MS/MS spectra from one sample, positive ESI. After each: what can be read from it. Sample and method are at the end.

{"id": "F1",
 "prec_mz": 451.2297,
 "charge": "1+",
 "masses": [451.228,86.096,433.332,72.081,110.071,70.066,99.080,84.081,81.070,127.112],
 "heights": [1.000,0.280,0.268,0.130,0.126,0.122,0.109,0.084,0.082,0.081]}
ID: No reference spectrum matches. No formula scored well. Fragments with one fitting formula: 127.112 C8H15O+, 110.071 C5H8N3+, 99.080 C6H11O+, 86.096 C5H12N+, 84.081 C5H10N+, 81.070 C6H9+, 72.081 C4H10N+, 70.066 C4H8N+. tR 3.2 min.

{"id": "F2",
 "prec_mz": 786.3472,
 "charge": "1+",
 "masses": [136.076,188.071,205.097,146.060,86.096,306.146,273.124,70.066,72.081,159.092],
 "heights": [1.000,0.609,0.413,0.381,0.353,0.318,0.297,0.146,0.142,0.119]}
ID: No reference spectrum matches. No formula scored well. Fragments with one fitting formula: 159.092 C10H11N2+, 136.076 C8H10NO+, 86.096 C5H12N+, 72.081 C4H10N+, 70.066 C4H8N+. tR 3.2 min.

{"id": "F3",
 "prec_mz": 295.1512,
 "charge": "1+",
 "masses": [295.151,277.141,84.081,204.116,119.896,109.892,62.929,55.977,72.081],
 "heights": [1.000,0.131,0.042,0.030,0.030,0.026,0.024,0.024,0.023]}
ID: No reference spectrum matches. No formula scored well. Losses from the precursor: H2O to 277.141. Fragments with one fitting formula: 84.081 C5H10N+, 72.081 C4H10N+. tR 3.2 min.

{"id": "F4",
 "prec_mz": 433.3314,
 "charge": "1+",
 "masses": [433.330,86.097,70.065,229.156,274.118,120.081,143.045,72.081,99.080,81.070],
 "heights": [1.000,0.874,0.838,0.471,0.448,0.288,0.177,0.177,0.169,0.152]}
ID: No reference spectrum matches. No formula scored well. Fragments with one fitting formula: 143.045 C5H7N2O3+, 120.081 C8H10N+, 99.080 C6H11O+, 86.097 C5H12N+, 81.070 C6H9+, 72.081 C4H10N+, 70.065 C4H8N+. tR 3.2 min.

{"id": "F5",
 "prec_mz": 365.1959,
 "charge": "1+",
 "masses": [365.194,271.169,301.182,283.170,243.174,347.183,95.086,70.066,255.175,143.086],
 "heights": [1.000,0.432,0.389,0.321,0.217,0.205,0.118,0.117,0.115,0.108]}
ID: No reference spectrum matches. No formula scored well. Fragments with one fitting formula: 143.086 C11H11+, 95.086 C7H11+, 70.066 C4H8N+. tR 3.2 min.

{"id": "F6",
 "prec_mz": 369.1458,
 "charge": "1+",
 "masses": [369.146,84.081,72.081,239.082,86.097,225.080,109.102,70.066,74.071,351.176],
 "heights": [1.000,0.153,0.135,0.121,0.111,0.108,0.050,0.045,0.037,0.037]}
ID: Best ion formula, uncertain: C21H17N6O+. tR 3.2 min.

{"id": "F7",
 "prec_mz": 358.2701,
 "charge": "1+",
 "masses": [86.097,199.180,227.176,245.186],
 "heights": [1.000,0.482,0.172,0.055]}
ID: Likely formula C18H35N3O4 ([M+H]+, ion C18H36N3O4+). tR 3.2 min.
Peaks: 245.186 = C12H25N2O3+ | 227.176 = C12H23N2O2+ | 199.180 = C11H23N2O+ | 86.097 = C5H12N+
Structure candidates for C18H35N3O4 [M+H]+, most likely first: Leu-leu-leu, CC(C)CC(N)C(=O)NC(CC(C)C)C(=O)NC(CC(C)C)C(=O)O, p=0.15 | Ile-Ile-Ile, CCC(C)C(N)C(=O)NC(C(=O)NC(C(=O)O)C(C)CC)C(C)CC, p=0.04 | not listed, p=0.81

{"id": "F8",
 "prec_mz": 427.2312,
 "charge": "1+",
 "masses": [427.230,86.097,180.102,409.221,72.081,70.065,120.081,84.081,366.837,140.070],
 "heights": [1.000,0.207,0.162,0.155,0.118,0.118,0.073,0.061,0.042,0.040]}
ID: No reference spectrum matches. Ranked ion formulas (unconfirmed): C21H32N4NaO4+, score 0.20. Losses from the precursor: H2O to 409.221. Fragments with one fitting formula: 120.081 C8H10N+, 86.097 C5H12N+, 84.081 C5H10N+, 72.081 C4H10N+, 70.065 C4H8N+. tR 3.3 min.

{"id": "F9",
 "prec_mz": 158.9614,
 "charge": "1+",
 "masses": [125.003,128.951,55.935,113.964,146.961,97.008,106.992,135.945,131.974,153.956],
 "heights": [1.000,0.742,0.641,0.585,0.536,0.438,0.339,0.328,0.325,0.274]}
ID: Likely inorganic or metal-containing ion. tR 3.3 min.

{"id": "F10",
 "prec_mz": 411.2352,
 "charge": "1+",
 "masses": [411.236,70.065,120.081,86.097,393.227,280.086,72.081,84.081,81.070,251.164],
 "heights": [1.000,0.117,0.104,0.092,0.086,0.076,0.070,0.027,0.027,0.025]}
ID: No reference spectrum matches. No formula scored well. Fragments with one fitting formula: 120.081 C8H10N+, 86.097 C5H12N+, 84.081 C5H10N+, 81.070 C6H9+, 72.081 C4H10N+, 70.065 C4H8N+. tR 3.3 min.

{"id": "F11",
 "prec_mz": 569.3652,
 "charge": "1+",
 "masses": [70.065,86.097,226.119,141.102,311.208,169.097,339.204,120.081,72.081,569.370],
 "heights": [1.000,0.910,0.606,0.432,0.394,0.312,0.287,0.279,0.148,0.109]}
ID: Best ion formula, uncertain: C27H49N6O7+. This ion alone may not settle the call. tR 3.3 min.
Peaks: 569.370 = C27H49N6O7+ precursor | 339.204 = C16H27N4O4+ | 226.119 = C10H16N3O3+ | 169.097 = C8H13N2O2+ | 141.102 = C7H13N2O+ | 120.081 = C8H10N+ | 86.097 = C5H12N+ | 72.081 = C4H10N+ | 70.065 = C4H8N+

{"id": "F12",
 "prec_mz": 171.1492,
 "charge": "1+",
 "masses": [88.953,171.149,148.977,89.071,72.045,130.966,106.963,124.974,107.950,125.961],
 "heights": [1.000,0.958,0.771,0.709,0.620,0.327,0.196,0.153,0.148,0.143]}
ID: Likely formula C9H18N2O ([M+H]+, ion C9H19N2O+). Some main peaks are unassigned, so the spectrum may be mixed. tR 3.3 min.

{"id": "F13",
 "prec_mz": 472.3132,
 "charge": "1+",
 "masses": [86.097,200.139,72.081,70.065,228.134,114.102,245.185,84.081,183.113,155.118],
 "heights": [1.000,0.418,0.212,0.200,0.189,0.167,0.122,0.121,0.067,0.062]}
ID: Likely formula C22H41N5O6 ([M+H]+, ion C22H42N5O6+). tR 3.3 min.
Peaks: 228.134 = C10H18N3O3+ | 200.139 = C9H18N3O2+ | 183.113 = C9H15N2O2+ | 155.118 = C8H15N2O+ | 114.102 = C5H12N3+ | 86.097 = C5H12N+ | 84.081 = C5H10N+ | 72.081 = C4H10N+ | 70.065 = C4H8N+

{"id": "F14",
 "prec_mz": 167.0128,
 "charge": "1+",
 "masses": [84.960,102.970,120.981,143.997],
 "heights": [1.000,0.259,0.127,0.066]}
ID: Likely inorganic or metal-containing ion. tR 3.3 min.

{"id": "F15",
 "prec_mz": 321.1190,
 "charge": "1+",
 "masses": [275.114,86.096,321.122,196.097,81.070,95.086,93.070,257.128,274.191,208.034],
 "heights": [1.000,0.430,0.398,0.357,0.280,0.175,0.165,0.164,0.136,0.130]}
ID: Likely formula C14H16N4O5 ([M+H]+, ion C14H17N4O5+). This scan alone may not settle the call. tR 3.3 min.
Peaks: 321.122 = C14H17N4O5+ precursor | 275.114 = C13H15N4O3+ (loss of CH2O2) | 196.097 = C10H14NO3+ | 95.086 = C7H11+ | 93.070 = C7H9+ | 86.096 = C5H12N+ | 81.070 = C6H9+

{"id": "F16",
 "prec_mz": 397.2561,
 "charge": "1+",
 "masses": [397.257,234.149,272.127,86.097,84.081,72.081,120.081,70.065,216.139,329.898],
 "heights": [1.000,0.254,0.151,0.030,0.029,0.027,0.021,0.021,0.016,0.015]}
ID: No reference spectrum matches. No formula scored well. Fragments with one fitting formula: 120.081 C8H10N+, 86.097 C5H12N+, 84.081 C5H10N+, 72.081 C4H10N+, 70.065 C4H8N+. tR 3.3 min.

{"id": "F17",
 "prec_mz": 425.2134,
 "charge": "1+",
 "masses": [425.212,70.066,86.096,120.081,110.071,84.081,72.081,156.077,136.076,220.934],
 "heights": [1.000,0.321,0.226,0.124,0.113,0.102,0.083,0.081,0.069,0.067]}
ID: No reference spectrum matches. No formula scored well. Fragments with one fitting formula: 136.076 C8H10NO+, 120.081 C8H10N+, 110.071 C5H8N3+, 86.096 C5H12N+, 84.081 C5H10N+, 72.081 C4H10N+, 70.066 C4H8N+. tR 3.3 min.

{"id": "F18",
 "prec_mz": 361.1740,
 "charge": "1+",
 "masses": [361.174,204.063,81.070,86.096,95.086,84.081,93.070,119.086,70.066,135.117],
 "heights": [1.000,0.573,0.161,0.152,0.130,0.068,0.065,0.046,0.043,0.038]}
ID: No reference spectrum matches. No formula scored well. Fragments with one fitting formula: 135.117 C10H15+, 119.086 C9H11+, 95.086 C7H11+, 93.070 C7H9+, 86.096 C5H12N+, 84.081 C5H10N+, 81.070 C6H9+, 70.066 C4H8N+. tR 3.3 min.

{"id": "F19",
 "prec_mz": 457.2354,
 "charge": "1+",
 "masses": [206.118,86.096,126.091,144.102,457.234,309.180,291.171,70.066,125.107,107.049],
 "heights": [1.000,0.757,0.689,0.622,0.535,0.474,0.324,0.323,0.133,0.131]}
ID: Best ion formula, uncertain: C25H33N2O6+. tR 3.3 min.
Peaks: 457.234 = C25H33N2O6+ precursor | 309.180 = C16H25N2O4+ | 291.171 = C16H23N2O3+ | 206.118 = C12H16NO2+ | 144.102 = C7H14NO2+ | 126.091 = C7H12NO+ | 125.107 = C7H13N2+ | 107.049 = C7H7O+ | 86.096 = C5H12N+ | 70.066 = C4H8N+
Structure candidates for C25H32N2O6 [M+H]+, most likely first: O=C(O)CCCN(CCCNC(=O)CCc1ccc(O)cc1)C(=O)CCc1ccc(O)cc1 (in silico), p=0.12 | not listed, p=0.88

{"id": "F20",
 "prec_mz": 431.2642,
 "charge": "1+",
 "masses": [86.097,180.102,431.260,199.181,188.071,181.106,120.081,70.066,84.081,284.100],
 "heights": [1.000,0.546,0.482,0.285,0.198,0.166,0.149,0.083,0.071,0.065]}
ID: Likely formula C23H34N4O4 ([M+H]+, ion C23H35N4O4+). tR 3.3 min.
Peaks: 199.181 = C11H23N2O+ | 188.071 = C11H10NO2+ | 180.102 = C10H14NO2+ | 120.081 = C8H10N+ | 86.097 = C5H12N+ | 84.081 = C5H10N+ | 70.066 = C4H8N+
Structure candidates for C23H34N4O4 [M+H]+, most likely first: CC(C)CC(N)C(=O)NC(CC(C)C)C(=O)NC(Cc1c[nH]c2ccccc12)C(=O)O, p=0.17 | CCC(C)C(N)C(=O)NC(CC(C)C)C(=O)NC(Cc1c[nH]c2ccccc12)C(=O)O, p=0.12 | CCC(C)C(NC(=O)C(N)CC(C)C)C(=O)NC(Cc1c[nH]c2ccccc12)C(=O)O, p=0.10 | CCC(C)C(N)C(=O)NC(C(=O)NC(Cc1c[nH]c2ccccc12)C(=O)O)C(C)CC, p=0.08 | not listed, p=0.53

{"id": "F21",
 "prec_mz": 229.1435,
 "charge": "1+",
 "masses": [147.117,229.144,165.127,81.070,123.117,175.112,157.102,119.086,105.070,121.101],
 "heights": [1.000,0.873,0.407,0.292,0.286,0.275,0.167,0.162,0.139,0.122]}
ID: A weak lead: FA 12:2;O2, C12H20O4, [M+H]+. tR 3.3 min.
Peaks: 229.144 = C12H21O4+ precursor | 175.112 = C12H15O+ (loss of 3 H2O) | 165.127 = C11H17O+ (loss of CH2O2 + H2O) | 157.102 = C12H13+ (loss of H8O4) | 147.117 = C11H15+ (loss of CH6O4) | 123.117 = C9H15+ | 121.101 = C9H13+ | 119.086 = C9H11+ | 105.070 = C8H9+ | 81.070 = C6H9+

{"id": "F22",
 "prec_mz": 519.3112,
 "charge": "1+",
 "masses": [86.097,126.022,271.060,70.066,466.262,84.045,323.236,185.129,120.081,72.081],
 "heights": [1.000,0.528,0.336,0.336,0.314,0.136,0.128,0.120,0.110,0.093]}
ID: Likely formula C25H43NO7S ([M+NH4]+, ion C25H47N2O7S+). This scan alone may not settle the call. tR 3.4 min.
Peaks: 466.262 = C25H40NO5S+ (loss of 2 H2O + NH3) | 185.129 = C9H17N2O2+ | 126.022 = C2H8NO3S+ | 120.081 = C8H10N+ | 86.097 = C5H12N+ | 84.045 = C4H6NO+ | 72.081 = C4H10N+ | 70.066 = C4H8N+
Structure candidates for C25H43NO7S [M+NH4]+, most likely first: CC(CC(=O)NCCS(=O)(=O)O)C1CCC2C3C(O)CC4CC(O)CCC4(C)C3CC(O)C12C, p=0.13 | CC(CC(=O)NCCS(=O)(=O)O)C1CCC2C3C(O)C(O)C4CC(O)CCC4(C)C3CCC12C (in silico), p=0.10 | CC12CCC(O)CC1CC(O)C1C2CC(O)C2(C)C(CCCC(=O)NCCS(=O)(=O)O)CCC12, p=0.03 | not listed, p=0.74

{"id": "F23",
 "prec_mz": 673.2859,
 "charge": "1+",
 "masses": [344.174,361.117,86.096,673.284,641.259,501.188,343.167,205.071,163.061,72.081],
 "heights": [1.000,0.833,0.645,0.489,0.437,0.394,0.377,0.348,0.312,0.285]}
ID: Best ion formula, uncertain: C34H42N4NaO9+. This scan alone may not settle the call. tR 3.4 min.
Peaks: 673.284 = C34H42N4NaO9+ precursor | 641.259 = C33H38N4NaO8+ (loss of CH4O) | 361.117 = C19H18N2NaO4+ | 344.174 = C20H23N3NaO+ | 205.071 = C8H13O6+ | 163.061 = C6H11O5+ | 86.096 = C5H12N+ | 72.081 = C4H10N+

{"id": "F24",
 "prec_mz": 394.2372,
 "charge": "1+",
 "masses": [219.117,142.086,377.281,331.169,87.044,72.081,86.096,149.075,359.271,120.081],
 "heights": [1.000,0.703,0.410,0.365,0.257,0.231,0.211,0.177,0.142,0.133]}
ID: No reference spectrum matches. No formula scored well. Fragments with one fitting formula: 142.086 C7H12NO2+, 120.081 C8H10N+, 87.044 C4H7O2+, 86.096 C5H12N+, 72.081 C4H10N+. tR 3.4 min.

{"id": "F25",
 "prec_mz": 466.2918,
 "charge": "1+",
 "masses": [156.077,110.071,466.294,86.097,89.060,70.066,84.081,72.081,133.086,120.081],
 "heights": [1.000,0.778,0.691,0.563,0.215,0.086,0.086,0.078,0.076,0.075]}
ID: Best ion formula, uncertain: C24H40N3O6+. tR 3.4 min.
Peaks: 466.294 = C24H40N3O6+ precursor | 156.077 = C6H10N3O2+ | 120.081 = C8H10N+ | 110.071 = C5H8N3+ | 86.097 = C5H12N+ | 84.081 = C5H10N+ | 72.081 = C4H10N+ | 70.066 = C4H8N+

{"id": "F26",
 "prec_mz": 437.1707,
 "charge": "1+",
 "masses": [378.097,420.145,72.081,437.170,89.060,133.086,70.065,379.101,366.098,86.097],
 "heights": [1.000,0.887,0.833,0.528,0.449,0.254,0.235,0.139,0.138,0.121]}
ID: Best ion formula, uncertain: C24H25N2O6+. tR 3.4 min.
Peaks: 437.170 = C24H25N2O6+ precursor | 420.145 = C24H22NO6+ (loss of NH3) | 378.097 = C21H16NO6+ (loss of C3H9N) | 366.098 = C20H16NO6+ (loss of C4H9N) | 86.097 = C5H12N+ | 72.081 = C4H10N+ | 70.065 = C4H8N+

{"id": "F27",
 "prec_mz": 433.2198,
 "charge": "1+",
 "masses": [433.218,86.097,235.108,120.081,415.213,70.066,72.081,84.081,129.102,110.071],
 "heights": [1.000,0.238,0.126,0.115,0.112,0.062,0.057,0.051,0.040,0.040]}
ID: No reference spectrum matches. Ranked ion formulas (unconfirmed): C20H29N6O5+, score 0.08. Fragments with one fitting formula: 129.102 C6H13N2O+, 120.081 C8H10N+, 110.071 C5H8N3+, 86.097 C5H12N+, 84.081 C5H10N+, 72.081 C4H10N+, 70.066 C4H8N+. tR 3.4 min.

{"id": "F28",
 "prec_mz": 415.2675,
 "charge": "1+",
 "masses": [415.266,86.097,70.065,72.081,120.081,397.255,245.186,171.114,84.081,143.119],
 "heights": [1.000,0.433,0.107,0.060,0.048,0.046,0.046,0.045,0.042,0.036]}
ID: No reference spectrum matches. Ranked ion formulas (unconfirmed): C18H35N6O5+, score 0.29. Fragments with one fitting formula: 143.119 C7H15N2O+, 120.081 C8H10N+, 86.097 C5H12N+, 84.081 C5H10N+, 72.081 C4H10N+, 70.065 C4H8N+. tR 3.4 min.

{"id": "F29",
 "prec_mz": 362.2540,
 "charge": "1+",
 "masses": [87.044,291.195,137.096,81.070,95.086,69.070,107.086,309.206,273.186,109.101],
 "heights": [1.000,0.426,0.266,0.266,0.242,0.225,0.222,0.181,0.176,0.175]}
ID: [M+NH4]+ of C18H32O6; a weak lead is delta14-9-PhytoF, CCC(O)C=CC(O)C1CC(O)C(CCCCCCCC(=O)O)O1 or something close to it. tR 3.4 min.
Peaks: 309.206 = C18H29O4+ (loss of 2 H2O + NH3) | 291.195 = C18H27O3+ (loss of H9NO3) | 273.186 = C18H25O2+ (loss of H11NO4) | 137.096 = C9H13O+ | 109.101 = C8H13+ | 107.086 = C8H11+ | 95.086 = C7H11+ | 87.044 = C4H7O2+ | 81.070 = C6H9+ | 69.070 = C5H9+
Structure candidates for C18H32O6 [M+NH4]+, most likely first: delta14-10-PhytoF, CCC(O)C=CC1OC(C(O)CCCCCCCC(=O)O)CC1O, p=0.13 | delta14-9-PhytoF, CCC(O)C=CC(O)C1CC(O)C(CCCCCCCC(=O)O)O1, p=0.09 | delta10-13-PhytoF, CCC1OC(C(O)C=CC(O)CCCCCCCC(=O)O)CC1O, p=0.04 | FA 18:2+4O, CCC(O)C1CC(O)C(C=CC(O)CCCCCCCC(=O)O)O1, p=0.04 | not listed, p=0.70

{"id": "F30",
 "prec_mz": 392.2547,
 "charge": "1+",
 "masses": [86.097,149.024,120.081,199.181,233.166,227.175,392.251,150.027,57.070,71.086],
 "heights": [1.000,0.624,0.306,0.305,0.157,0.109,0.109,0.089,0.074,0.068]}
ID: [M+H]+ of C21H33N3O4; a weak lead is Leu-Leu-Phe, CC(C)CC(N)C(=O)NC(CC(C)C)C(=O)NC(Cc1ccccc1)C(=O)O or something close to it. Class: Polypeptides. tR 3.5 min.
Peaks: 392.251 = C21H34N3O4+ precursor | 233.166 = C14H21N2O+ | 227.175 = C12H23N2O2+ | 199.181 = C11H23N2O+ | 149.024 = C8H5O3+ | 120.081 = C8H10N+ | 86.097 = C5H12N+ | 71.086 = C5H11+ | 57.070 = C4H9+
Structure candidates for C21H33N3O4 [M+H]+, most likely first: Leu-Leu-Phe, CC(C)CC(N)C(=O)NC(CC(C)C)C(=O)NC(Cc1ccccc1)C(=O)O, p=0.23 | Leu-Ile-Phe, CCC(C)C(NC(=O)C(N)CC(C)C)C(=O)NC(Cc1ccccc1)C(=O)O, p=0.10 | Ile-Leu-Phe, CCC(C)C(N)C(=O)NC(CC(C)C)C(=O)NC(Cc1ccccc1)C(=O)O, p=0.06 | Ile-Ile-Phe, CCC(C)C(N)C(=O)NC(C(=O)NC(Cc1ccccc1)C(=O)O)C(C)CC, p=0.06 | not listed, p=0.55

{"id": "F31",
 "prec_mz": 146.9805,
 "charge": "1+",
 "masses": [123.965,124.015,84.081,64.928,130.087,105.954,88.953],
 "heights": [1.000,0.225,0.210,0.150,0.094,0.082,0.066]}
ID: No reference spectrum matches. No formula scored well. tR 3.5 min.

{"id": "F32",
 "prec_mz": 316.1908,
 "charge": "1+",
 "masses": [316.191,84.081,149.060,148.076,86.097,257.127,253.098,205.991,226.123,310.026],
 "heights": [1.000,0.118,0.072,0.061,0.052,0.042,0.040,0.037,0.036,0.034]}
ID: Best ion formula, uncertain: C19H26NO3+. tR 3.5 min.
Peaks: 316.191 = C19H26NO3+ precursor | 226.123 = C15H16NO+ (loss of C4H10O2) | 149.060 = C9H9O2+ | 148.076 = C9H10NO+ | 86.097 = C5H12N+ | 84.081 = C5H10N+

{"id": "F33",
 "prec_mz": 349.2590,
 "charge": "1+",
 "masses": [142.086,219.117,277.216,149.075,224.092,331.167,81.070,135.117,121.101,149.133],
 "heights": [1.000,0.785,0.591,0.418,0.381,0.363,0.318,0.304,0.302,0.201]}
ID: Likely formula C18H36O6 ([M+H]+, ion C18H37O6+). tR 3.5 min.
Peaks: 277.216 = C18H29O2+ (loss of H8O4) | 149.133 = C11H17+ | 135.117 = C10H15+ | 121.101 = C9H13+ | 81.070 = C6H9+

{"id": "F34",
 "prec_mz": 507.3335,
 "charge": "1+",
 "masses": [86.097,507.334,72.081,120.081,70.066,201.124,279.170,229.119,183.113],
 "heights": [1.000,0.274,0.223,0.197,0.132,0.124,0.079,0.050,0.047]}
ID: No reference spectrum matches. Ranked ion formulas (unconfirmed): C30H43N4O3+, score 0.11. Fragments with one fitting formula: 120.081 C8H10N+, 86.097 C5H12N+, 72.081 C4H10N+, 70.066 C4H8N+. tR 3.5 min.
